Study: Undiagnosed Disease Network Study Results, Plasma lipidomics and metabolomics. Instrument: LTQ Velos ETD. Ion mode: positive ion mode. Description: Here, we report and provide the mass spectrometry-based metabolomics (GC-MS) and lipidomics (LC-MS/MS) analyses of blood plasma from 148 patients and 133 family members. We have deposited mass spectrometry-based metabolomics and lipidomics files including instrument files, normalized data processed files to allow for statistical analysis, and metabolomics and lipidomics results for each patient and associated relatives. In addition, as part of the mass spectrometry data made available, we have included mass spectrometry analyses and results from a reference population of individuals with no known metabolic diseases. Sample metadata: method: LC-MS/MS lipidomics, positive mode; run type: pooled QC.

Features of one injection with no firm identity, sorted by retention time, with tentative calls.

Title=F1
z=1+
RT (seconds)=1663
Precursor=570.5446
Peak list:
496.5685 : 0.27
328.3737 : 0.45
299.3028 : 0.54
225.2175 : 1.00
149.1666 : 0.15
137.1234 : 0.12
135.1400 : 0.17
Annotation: Best ion formula, uncertain: C35H72NO4+. A better scan would help confirm this.

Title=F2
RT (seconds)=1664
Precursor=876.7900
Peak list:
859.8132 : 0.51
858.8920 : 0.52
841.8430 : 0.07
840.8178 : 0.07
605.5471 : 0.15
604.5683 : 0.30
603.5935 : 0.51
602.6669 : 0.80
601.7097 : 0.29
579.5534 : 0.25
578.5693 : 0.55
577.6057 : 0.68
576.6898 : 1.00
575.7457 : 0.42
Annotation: Composition C55H104NO6+; not identified further. The selected precursor is its M+2 isotope peak.

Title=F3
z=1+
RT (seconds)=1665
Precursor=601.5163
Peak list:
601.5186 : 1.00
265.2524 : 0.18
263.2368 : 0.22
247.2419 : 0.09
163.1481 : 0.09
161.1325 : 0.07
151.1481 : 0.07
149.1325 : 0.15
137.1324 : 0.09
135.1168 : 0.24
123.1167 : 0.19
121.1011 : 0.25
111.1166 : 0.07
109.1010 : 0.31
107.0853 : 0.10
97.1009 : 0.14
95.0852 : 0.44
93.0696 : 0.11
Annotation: Best ion formula, uncertain: C39H69O4+.
Assigned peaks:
- 601.5186 precursor
- 265.2524 C18H33O+
- 263.2368 C18H31O+
- 247.2419 C18H31+
- 163.1481 C12H19+
- 161.1325 C12H17+
- 151.1481 C11H19+
- 149.1325 C11H17+
- 137.1324 C10H17+
- 135.1168 C10H15+
- 123.1167 C9H15+
- 121.1011 C9H13+
- 111.1166 C8H15+
- 109.1010 C8H13+
- 107.0853 C8H11+
- 97.1009 C7H13+
- 95.0852 C7H11+
- 93.0696 C7H9+

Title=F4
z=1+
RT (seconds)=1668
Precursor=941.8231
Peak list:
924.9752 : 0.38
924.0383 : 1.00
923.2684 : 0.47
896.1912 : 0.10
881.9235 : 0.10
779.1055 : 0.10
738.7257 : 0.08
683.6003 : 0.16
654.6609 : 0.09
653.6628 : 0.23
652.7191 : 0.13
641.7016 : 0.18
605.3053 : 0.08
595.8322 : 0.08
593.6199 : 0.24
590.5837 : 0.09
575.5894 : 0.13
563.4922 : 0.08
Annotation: Best ion formula, uncertain: C59H109N2O6+. This ion alone may not settle the call.

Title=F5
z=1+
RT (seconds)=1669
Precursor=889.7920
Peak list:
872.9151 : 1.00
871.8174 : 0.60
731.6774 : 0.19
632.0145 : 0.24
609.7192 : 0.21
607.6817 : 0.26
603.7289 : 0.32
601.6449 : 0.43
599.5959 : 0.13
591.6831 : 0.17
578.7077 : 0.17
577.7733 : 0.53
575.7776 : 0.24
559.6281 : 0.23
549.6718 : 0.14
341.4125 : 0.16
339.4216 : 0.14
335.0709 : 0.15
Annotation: Best ion formula, uncertain: C55H105N2O6+. This ion alone may not settle the call.

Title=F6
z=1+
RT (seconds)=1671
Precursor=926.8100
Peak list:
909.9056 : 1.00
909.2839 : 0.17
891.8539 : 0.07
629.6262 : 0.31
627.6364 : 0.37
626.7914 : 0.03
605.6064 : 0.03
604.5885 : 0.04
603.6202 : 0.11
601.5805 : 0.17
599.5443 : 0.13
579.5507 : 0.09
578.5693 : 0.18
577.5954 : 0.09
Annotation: Best ion formula, uncertain: C59H108NO6+. A better scan would help confirm this.

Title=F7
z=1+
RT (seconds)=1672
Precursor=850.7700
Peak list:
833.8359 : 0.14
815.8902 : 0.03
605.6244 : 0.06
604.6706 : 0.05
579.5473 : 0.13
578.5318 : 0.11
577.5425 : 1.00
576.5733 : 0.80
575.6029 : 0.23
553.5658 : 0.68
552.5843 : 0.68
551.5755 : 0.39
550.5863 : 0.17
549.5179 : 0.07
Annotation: Best ion formula, uncertain: C53H102NO6+. The selected precursor is its M+2 isotope peak.

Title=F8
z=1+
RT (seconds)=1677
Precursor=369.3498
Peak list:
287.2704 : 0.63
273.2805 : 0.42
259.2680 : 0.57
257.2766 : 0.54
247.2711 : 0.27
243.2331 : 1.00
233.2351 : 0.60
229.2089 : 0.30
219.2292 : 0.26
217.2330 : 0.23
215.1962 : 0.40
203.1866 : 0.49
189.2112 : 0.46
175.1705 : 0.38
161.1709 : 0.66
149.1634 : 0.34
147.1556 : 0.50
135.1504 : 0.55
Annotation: Composition C27H45+; not identified further. A better scan would help confirm this. Much of the strong signal is not assigned to this ion.

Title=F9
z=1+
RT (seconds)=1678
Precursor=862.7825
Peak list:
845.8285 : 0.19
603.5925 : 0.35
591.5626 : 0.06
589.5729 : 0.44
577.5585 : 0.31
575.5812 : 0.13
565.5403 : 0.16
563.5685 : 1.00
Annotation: Best ion formula, uncertain: C54H104NO6+. A better scan would help confirm this.

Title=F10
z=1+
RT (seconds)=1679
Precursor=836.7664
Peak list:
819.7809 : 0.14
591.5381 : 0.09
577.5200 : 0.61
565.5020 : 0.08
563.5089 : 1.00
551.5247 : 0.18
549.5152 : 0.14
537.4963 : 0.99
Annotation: Best ion formula, uncertain: C52H102NO6+. A better scan would help confirm this.

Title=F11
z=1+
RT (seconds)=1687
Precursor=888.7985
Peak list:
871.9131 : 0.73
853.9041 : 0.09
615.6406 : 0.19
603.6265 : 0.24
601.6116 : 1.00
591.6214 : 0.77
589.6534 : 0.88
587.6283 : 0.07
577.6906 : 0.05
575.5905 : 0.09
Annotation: Best ion formula, uncertain: C56H106NO6+. A better scan would help confirm this.

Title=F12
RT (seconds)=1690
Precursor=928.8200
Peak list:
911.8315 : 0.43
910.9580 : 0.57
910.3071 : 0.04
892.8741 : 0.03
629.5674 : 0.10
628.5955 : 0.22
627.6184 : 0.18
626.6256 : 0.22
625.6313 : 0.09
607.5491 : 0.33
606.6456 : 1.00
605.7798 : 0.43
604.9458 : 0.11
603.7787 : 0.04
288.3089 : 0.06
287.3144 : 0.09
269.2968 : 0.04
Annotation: Best ion formula, uncertain: C59H108NO6+. The selected precursor is its M+2 isotope peak.

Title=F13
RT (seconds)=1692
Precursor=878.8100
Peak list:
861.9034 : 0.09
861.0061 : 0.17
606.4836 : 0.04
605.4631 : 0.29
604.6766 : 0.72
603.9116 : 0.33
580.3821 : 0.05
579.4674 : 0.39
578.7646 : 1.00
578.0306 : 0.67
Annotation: Best ion formula, uncertain: C55H108NO6+. A better scan would help confirm this. Much of the strong signal is not assigned to this ion.

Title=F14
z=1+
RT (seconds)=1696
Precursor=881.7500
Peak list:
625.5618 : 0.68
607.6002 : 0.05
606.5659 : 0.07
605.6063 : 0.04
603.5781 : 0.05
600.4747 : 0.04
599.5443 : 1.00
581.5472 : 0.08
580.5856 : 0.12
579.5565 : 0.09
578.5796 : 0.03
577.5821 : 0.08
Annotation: Composition C55H102NaO6+; not identified further. A better scan would help confirm this.

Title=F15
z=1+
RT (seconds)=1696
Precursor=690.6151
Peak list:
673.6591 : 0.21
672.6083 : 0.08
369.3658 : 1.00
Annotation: Best ion formula, uncertain: C47H80NO2+. Much of the strong signal is not assigned to this ion.

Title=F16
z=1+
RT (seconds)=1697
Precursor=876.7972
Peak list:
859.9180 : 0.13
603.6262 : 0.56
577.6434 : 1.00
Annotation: Best ion formula, uncertain: C55H106NO6+. Much of the strong signal is not assigned to this ion.

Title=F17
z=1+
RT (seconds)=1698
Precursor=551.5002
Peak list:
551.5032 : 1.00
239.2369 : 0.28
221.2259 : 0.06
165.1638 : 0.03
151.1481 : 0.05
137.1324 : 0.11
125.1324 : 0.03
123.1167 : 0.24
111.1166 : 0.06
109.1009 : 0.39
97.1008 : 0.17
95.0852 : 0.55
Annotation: Composition C35H67O4+; not identified further.
Assigned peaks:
- 551.5032 precursor
- 239.2369 C16H31O+
- 221.2259 C16H29+
- 165.1638 C12H21+
- 151.1481 C11H19+
- 137.1324 C10H17+
- 125.1324 C9H17+
- 123.1167 C9H15+
- 111.1166 C8H15+
- 109.1009 C8H13+
- 97.1008 C7H13+
- 95.0852 C7H11+

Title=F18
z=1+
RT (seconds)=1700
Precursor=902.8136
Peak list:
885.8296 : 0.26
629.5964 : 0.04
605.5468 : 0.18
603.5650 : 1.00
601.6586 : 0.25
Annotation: Composition C57H108NO6+; not identified further. A better scan would help confirm this. Much of the strong signal is not assigned to this ion.

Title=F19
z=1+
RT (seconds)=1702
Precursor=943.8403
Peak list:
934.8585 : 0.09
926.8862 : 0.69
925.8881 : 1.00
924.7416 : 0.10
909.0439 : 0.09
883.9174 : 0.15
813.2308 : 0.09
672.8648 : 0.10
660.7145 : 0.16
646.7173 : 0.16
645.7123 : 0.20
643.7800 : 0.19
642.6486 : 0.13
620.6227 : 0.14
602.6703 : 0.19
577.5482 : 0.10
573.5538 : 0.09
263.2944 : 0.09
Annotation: Best ion formula, uncertain: C59H111N2O6+. This ion alone may not settle the call.

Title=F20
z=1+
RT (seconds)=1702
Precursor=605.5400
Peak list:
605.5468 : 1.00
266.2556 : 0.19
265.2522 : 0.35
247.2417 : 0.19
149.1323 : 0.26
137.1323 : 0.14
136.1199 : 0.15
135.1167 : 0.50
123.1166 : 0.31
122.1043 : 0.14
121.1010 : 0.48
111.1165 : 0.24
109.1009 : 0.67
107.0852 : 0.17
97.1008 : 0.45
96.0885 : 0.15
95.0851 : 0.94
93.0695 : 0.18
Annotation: Small ions: 149.1323 C11H17+, 137.1323 C10H17+, 135.1167 C10H15+, 123.1166 C9H15+, 121.1010 C9H13+, 111.1165 C8H15+, 109.1009 C8H13+, 107.0852 C8H11+, 97.1008 C7H13+, 95.0851 C7H11+, 93.0695 C7H9+. Formula candidates: C39H74O2P+ (score 0.22, explains 78%); C41H69N2O+ (score 0.10, explains 78%). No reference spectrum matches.

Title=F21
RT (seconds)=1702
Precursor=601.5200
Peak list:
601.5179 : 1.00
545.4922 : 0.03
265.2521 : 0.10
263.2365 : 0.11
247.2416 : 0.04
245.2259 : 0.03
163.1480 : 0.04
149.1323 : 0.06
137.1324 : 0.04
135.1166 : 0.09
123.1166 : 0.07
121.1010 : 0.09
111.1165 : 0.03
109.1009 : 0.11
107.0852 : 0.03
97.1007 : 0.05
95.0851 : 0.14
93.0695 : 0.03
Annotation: C39H69O4+; most likely C39H70O5 as [M+H-H2O]+. No structure assigned.
Assigned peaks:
- 601.5179 precursor
- 545.4922 C36H65O3+ (C3H4O lost)
- 265.2521 C18H33O+
- 263.2365 C18H31O+
- 247.2416 C18H31+
- 245.2259 C18H29+
- 163.1480 C12H19+
- 149.1323 C11H17+
- 137.1324 C10H17+
- 135.1166 C10H15+
- 123.1166 C9H15+
- 121.1010 C9H13+
- 111.1165 C8H15+
- 109.1009 C8H13+
- 107.0852 C8H11+
- 97.1007 C7H13+
- 95.0851 C7H11+
- 93.0695 C7H9+

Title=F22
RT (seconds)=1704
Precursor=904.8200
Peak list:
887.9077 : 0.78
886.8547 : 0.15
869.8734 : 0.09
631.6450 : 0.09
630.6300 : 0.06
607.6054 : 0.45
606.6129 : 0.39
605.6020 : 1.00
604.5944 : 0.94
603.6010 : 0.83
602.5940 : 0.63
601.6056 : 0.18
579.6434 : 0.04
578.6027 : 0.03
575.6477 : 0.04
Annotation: Best ion formula, uncertain: C57H108NO6+. The selected precursor is its M+2 isotope peak.

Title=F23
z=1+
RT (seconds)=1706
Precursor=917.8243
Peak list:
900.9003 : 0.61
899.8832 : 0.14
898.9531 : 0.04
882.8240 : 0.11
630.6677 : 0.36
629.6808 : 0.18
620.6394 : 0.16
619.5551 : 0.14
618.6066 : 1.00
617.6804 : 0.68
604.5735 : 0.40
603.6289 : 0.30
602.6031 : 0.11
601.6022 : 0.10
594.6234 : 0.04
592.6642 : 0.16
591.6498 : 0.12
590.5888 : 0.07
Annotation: Best ion formula, uncertain: C57H109N2O6+. This ion alone may not settle the call.
Assigned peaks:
- 601.6022 C40H77N2O+

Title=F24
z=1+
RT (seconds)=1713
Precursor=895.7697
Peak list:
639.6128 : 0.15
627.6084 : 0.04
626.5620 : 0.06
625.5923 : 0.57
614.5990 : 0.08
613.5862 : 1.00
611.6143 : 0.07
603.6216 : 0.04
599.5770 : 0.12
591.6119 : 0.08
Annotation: C56H104NaO6+; most likely C56H104O6 as [M+Na]+. No structure assigned. Class: Glycerolipids. A better scan would help confirm this.
Assigned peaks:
- 627.6084 C43H79O2+
- 625.5923 C43H77O2+
- 613.5862 C40H78NaO2+
- 599.5770 C41H75O2+

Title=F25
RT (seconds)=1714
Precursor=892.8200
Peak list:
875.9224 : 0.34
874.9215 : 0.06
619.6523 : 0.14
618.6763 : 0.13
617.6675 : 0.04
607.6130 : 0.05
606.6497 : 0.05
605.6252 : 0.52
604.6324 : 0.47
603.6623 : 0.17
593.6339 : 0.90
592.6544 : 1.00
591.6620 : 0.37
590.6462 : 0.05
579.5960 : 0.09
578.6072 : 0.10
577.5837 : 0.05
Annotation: Composition C56H108NO6+; not identified further. The selected precursor is its M+2 isotope peak.
